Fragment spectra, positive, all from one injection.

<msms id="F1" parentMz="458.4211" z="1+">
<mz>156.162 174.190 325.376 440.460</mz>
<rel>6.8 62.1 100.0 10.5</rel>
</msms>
The ion is C27H56NO4+. This scan alone may not settle the call. Observed at 14.5 min.

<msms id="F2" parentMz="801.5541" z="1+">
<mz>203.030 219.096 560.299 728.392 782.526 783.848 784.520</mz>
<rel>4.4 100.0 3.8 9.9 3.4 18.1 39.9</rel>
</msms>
Best ion formula, uncertain: C48H73N4O6+. This scan alone may not settle the call. Observed at 14.5 min.

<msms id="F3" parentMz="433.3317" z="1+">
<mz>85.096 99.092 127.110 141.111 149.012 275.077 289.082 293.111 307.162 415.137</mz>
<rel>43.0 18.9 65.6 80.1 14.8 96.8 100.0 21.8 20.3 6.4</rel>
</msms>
Best ion formula, uncertain: C27H45O4+. This scan alone may not settle the call. Much of the strong signal is not assigned to this ion. Observed at 14.6 min.

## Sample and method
Acquired on: LTQ Velos ETD
Sample: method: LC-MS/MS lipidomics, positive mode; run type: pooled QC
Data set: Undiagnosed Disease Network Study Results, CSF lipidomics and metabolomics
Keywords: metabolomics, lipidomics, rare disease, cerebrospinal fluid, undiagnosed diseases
